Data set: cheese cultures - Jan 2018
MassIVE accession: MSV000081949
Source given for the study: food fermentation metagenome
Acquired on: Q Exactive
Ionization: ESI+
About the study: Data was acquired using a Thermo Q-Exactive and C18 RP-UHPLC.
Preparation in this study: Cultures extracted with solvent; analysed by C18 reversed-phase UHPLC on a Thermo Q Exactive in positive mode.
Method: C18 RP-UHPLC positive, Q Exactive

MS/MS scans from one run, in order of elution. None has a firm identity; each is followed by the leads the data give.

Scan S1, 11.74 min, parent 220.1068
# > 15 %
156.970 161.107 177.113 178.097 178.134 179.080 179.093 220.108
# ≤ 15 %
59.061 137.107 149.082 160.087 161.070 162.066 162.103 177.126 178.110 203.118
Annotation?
Neutral losses: C2H2O to 178.097, C2H4O2 to 160.087.

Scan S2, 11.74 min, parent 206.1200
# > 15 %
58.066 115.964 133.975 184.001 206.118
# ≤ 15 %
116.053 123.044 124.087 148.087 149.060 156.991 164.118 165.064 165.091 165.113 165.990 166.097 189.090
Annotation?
Unassigned.

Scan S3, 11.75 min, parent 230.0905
# > 15 %
107.060 [C6H7N2+] 148.087 [C8H10N3+ (C2H3NaO2 lost)] 149.070 [C8H9N2O+ (C2H4NNaO lost)] 149.082 188.118 189.075 [C9H12NNaO2+•] 189.099 189.102 189.114 213.115 230.091 [C10H13N3NaO2+ (precursor)]
# ≤ 15 %
58.066 [C3H8N+] 83.060 [C4H7N2+] 147.091 [C9H11N2+ (CH2NNaO2 lost)] 172.087 [C10H10N3+ (H3NaO2 lost)] 187.098 188.093 [C9H13N2NaO+•] 190.059 [C7H9N3NaO2+ (C3H4 lost)]
Best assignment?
Tentative composition C10H13N3NaO2+. This ion alone may not settle the call.

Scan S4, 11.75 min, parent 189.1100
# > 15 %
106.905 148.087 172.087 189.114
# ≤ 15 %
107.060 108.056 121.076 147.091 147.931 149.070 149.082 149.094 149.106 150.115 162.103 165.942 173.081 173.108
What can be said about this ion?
No annotation.

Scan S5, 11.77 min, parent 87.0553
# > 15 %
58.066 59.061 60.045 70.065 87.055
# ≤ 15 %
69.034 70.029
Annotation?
Ion C3H7N2O+, likely [M+H]+ of C3H6N2O; structure open.

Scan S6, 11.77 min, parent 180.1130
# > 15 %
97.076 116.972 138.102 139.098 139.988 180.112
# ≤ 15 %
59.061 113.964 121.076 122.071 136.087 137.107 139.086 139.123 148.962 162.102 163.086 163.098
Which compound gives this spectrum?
Ion C9H14N3O+, likely [M+H]+ of C9H13N3O; structure open.

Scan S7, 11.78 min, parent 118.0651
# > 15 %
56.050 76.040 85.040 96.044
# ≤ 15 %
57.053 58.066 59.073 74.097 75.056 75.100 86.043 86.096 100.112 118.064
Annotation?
Tentative composition C8H8N+.

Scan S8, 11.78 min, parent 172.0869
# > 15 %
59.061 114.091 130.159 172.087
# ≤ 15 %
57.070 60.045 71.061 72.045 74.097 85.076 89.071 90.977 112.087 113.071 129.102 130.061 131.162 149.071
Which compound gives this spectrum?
Tentative composition C10H10N3+. Possibly formed in the source.

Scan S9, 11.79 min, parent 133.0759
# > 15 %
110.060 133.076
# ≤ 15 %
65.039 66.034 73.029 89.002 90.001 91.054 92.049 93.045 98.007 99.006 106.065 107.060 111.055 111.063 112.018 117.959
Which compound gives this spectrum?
Tentative composition C8H9N2+. This ion alone may not settle the call.

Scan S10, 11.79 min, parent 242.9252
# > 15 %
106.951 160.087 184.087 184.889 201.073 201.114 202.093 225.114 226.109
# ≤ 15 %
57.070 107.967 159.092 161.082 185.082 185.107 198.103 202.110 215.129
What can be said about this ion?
Reads as salt cluster ion (C3HO4F3Na2K+).

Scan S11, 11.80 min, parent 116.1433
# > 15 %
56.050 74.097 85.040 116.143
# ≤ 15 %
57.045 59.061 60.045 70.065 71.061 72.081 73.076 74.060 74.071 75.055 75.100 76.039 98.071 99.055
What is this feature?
Ion C7H18N+, likely [M+H]+ of C7H17N; structure open.

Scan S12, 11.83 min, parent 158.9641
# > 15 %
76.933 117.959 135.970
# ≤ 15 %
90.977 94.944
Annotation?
Reads as inorganic or metal-containing ion.

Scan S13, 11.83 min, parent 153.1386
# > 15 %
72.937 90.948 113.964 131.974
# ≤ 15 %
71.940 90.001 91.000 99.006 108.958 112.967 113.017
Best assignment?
Tentative composition C9H17N2+. This ion alone may not settle the call. Much of the strong signal is not assigned to this ion.

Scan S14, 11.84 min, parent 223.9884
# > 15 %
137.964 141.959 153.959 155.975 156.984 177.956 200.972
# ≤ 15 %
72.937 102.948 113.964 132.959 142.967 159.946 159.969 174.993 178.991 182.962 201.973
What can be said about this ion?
Reads as inorganic or metal-containing ion.

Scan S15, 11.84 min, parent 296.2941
# > 15 %
60.045 [C2H6NO+] 69.070 [C5H9+] 80.948 83.086 [C6H11+] 97.101 [C7H13+] 111.117 [C8H15+] 231.900 254.284 [C17H36N+ (C2H2O lost)] 296.294 [C19H38NO+ (precursor)]
# ≤ 15 %
55.055 [C4H7+] 57.070 [C4H9+] 71.086 [C5H11+] 85.101 [C6H13+] 90.977 208.883 218.869 232.925 250.934
Identity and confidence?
Composition C19H38NO+; not identified further. A better scan would help confirm this.

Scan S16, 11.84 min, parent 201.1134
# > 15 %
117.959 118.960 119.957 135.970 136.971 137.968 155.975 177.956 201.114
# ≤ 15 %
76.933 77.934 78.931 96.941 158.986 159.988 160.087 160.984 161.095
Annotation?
Reads as inorganic or metal-containing ion.

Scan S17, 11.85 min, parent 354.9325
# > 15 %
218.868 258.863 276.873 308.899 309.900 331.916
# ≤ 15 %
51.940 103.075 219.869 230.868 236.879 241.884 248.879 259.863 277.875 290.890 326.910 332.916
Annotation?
Reads as inorganic or metal-containing ion.

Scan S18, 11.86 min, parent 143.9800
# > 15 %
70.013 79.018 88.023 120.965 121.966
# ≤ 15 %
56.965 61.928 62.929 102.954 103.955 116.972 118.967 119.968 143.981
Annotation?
Reads as inorganic or metal-containing ion.

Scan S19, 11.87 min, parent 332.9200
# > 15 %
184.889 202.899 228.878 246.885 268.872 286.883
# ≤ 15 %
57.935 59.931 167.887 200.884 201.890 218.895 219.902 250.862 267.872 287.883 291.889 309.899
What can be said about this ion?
Reads as inorganic or metal-containing ion.

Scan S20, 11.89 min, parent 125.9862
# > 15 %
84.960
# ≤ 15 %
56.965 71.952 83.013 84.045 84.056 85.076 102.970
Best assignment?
Reads as calcium adduct ion (CaC3H4NO2+).

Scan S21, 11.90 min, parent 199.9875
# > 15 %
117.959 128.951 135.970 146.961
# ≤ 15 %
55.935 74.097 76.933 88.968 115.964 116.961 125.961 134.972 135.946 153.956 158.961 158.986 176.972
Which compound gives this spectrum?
Reads as inorganic or metal-containing ion.

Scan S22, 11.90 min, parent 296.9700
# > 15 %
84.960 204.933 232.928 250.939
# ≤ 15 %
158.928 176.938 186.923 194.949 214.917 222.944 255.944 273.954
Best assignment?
Reads as inorganic or metal-containing ion.

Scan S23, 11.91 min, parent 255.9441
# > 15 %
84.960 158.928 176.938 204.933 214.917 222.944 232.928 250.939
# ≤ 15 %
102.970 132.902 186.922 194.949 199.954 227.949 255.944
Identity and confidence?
Reads as inorganic or metal-containing ion.

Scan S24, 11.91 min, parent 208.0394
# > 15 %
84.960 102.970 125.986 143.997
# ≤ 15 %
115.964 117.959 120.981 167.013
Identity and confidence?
Reads as calcium adduct ion (CaC7H10N3O2+).

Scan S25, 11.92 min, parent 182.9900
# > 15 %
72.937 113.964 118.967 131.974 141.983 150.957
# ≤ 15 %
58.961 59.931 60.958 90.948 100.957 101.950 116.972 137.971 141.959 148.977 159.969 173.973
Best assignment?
Reads as inorganic or metal-containing ion.
